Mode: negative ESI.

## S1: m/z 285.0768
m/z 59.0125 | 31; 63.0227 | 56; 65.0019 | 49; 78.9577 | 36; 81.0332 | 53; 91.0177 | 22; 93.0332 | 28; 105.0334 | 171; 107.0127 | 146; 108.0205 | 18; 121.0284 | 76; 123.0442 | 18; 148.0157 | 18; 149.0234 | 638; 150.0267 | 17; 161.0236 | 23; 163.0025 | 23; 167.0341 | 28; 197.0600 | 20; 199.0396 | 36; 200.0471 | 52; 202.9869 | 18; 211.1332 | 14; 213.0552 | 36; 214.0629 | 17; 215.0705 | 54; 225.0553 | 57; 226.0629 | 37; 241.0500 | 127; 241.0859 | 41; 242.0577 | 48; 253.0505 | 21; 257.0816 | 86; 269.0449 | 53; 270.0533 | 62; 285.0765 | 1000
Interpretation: Ion formula C16H13O5-; adduct and structure open. Energy setting: 27.5.

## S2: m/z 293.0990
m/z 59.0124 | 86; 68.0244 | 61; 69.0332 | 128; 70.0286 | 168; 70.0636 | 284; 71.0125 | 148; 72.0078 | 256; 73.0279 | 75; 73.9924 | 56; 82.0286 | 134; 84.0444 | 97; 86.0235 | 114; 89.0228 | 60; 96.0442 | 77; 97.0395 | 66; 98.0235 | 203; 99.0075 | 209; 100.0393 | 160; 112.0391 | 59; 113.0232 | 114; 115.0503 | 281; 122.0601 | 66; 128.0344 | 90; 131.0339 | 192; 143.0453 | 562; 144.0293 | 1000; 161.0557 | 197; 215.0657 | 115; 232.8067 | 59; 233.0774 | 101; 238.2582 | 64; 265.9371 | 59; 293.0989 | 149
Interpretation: Ion formula probably C10H17N2O8-. The call may need more than this one scan. Energy setting: 27.5.

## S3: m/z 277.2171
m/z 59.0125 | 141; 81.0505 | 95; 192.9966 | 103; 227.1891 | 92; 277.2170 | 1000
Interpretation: Ion formula probably C18H29O2-. Energy setting: 27.5.

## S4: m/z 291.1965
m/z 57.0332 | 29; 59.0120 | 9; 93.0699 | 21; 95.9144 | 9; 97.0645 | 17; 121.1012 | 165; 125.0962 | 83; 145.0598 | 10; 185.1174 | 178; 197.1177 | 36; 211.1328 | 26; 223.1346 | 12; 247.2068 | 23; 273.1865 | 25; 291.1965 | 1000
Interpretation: Mass differences fit H2O to 273.1865, CO2 to 247.2068. Energy setting: 27.5.

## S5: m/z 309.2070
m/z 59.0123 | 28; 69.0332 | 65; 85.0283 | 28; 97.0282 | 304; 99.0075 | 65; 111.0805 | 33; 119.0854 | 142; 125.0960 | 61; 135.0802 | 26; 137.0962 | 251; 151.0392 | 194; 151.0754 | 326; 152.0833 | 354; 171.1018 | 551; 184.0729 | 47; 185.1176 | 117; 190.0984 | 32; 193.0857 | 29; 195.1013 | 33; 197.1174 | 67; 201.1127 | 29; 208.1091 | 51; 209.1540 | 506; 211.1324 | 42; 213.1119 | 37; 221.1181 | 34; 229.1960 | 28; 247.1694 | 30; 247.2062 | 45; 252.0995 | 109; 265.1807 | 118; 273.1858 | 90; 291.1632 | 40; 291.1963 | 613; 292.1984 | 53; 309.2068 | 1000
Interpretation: Ion formula C18H29O4-; adduct and structure open. Energy setting: 27.5.

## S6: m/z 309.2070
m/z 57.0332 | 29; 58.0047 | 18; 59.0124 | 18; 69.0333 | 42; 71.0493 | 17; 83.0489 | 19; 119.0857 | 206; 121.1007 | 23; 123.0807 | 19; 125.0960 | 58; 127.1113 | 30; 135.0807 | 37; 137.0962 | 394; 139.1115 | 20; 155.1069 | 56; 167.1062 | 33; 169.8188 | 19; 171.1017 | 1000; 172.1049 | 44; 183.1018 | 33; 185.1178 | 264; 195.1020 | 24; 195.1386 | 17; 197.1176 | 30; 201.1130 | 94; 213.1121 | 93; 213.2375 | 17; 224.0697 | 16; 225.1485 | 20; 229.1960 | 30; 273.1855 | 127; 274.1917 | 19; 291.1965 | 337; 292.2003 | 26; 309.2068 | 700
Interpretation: Ion formula probably C18H29O4-. The call may need more than this one scan. Energy setting: 27.5.

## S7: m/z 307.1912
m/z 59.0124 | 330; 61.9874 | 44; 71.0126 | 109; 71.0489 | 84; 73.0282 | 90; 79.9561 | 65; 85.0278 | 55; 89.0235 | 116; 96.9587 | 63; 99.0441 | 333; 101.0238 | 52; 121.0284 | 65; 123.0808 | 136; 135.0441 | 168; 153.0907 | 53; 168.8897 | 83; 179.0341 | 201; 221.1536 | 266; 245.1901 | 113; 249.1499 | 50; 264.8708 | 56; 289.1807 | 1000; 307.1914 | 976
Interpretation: Ion formula probably C18H27O4-. Energy setting: 27.5.

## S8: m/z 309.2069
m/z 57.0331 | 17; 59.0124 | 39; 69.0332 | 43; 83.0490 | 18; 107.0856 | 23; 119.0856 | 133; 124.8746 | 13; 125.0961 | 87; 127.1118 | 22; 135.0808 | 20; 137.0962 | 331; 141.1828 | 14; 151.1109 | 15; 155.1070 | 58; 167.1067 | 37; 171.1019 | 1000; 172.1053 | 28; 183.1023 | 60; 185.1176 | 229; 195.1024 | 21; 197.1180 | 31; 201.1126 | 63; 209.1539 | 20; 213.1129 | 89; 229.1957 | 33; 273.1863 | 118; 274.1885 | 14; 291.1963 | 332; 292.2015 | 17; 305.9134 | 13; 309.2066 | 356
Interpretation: Ion formula probably C18H29O4-. The call may need more than this one scan. Energy setting: 27.5.
Fragment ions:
- 155.1070 C9H15O2-
- 171.1019 C9H15O3-
- 183.1023 C10H15O3-
- 185.1176 C10H17O3-
- 201.1126 C10H17O4-
- 213.1129 C11H17O4-
- 273.1863 C18H25O2-
- 291.1963 C18H27O3-
- 309.2066 C18H29O4- precursor

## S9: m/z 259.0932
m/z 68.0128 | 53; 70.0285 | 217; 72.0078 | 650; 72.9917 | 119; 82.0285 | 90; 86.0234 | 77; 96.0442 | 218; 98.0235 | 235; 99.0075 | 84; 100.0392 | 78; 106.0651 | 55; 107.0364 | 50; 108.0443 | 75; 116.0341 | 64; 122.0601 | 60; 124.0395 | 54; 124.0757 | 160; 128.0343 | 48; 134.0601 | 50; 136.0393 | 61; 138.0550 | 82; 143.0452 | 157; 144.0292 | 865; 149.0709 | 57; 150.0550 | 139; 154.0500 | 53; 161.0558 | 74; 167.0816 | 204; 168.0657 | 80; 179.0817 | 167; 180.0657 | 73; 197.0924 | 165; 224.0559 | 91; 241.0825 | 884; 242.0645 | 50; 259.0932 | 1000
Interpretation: Mass differences fit H2O to 241.0825, H2O + NH3 to 224.0559. Fragments with one fitting formula: 107.0364 C4H3N4-. Energy setting: 27.5.

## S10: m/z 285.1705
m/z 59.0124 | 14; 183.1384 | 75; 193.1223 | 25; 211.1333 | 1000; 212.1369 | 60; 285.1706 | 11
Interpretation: Ion formula probably C15H25O5-. Energy setting: 27.5.
Fragment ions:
- 183.1384 C11H19O2-
- 211.1333 C12H19O3-
- 285.1706 C15H25O5- precursor

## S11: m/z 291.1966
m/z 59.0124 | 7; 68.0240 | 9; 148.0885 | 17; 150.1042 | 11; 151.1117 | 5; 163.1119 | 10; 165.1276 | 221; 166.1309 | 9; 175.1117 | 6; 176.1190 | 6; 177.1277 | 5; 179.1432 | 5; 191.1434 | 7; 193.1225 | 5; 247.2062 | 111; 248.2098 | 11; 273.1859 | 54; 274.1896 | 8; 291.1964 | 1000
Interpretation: Ion formula probably C18H27O3-. The call may need more than this one scan. Energy setting: 27.5.

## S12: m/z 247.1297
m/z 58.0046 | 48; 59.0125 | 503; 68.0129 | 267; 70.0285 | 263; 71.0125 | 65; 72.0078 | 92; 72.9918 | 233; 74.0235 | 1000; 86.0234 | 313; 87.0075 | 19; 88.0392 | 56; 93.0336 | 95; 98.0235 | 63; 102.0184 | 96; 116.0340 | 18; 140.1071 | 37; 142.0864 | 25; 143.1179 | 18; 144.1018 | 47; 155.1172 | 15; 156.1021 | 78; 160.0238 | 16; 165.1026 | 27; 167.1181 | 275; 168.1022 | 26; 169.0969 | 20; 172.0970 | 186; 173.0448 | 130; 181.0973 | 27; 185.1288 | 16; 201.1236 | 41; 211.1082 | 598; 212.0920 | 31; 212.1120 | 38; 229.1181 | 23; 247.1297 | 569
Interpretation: Mass differences fit 2 H2O to 211.1082, C2H5NO2 to 172.0970. Energy setting: 27.5.

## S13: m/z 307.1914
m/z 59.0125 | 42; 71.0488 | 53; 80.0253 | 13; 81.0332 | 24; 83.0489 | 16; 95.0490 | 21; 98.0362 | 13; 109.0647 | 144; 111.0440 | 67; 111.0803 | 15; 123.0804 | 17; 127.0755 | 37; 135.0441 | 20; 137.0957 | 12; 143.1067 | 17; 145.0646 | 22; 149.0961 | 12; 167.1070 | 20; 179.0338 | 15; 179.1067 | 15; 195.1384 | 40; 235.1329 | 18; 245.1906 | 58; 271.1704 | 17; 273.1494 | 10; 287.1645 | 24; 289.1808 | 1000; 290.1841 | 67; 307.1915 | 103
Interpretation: Ion formula probably C18H27O4-. The call may need more than this one scan. Energy setting: 27.5.
Fragment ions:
- 195.1384 C12H19O2-
- 245.1906 C17H25O-
- 289.1808 C18H25O3-
- 307.1915 C18H27O4- precursor

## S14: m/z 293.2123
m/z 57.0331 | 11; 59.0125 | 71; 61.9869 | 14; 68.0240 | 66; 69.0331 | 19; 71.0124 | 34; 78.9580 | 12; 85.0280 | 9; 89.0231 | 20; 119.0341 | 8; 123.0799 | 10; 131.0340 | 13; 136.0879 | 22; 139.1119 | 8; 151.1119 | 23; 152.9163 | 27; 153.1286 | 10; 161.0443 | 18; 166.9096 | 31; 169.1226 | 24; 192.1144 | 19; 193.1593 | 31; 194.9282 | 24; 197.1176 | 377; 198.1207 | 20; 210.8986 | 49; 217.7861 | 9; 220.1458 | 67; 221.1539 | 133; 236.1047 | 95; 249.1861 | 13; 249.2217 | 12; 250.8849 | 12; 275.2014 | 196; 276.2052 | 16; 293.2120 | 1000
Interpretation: Mass differences fit H2O to 275.2014. Energy setting: 27.5.

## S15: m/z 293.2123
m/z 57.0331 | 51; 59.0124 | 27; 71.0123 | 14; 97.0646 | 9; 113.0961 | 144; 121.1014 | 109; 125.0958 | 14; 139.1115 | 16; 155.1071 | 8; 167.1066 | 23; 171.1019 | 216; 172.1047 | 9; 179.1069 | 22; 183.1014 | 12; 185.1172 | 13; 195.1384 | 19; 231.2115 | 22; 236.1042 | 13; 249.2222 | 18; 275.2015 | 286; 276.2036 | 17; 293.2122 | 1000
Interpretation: Ion formula probably C18H29O3-. The call may need more than this one scan. Energy setting: 27.5.
Fragment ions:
- 121.1014 C9H13-
- 171.1019 C9H15O3-
- 195.1384 C12H19O2-
- 231.2115 C17H27-
- 249.2222 C17H29O-
- 275.2015 C18H27O2-
- 293.2122 C18H29O3- precursor

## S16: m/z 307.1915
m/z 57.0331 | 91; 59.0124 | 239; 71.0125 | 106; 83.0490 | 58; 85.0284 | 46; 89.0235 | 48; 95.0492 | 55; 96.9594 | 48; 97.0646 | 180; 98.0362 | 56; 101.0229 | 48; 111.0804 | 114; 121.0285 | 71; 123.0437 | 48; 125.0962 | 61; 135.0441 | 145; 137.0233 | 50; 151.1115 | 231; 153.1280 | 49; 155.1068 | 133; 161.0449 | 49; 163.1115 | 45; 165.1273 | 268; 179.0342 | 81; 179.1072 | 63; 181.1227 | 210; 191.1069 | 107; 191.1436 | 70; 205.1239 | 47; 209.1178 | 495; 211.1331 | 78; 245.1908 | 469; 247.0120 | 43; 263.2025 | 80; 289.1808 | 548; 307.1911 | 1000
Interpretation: Mass differences fit H2O to 289.1808, CO2 to 263.2025. Fragments with one fitting formula: 98.0362 C3H4N3O-. Energy setting: 27.5.

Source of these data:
Study organism: Hemerocallis fulva
Acquired on: Q Exactive
Study: Reference metabolome of Hemerocallis fulva, several tissues, redundant spectra removed
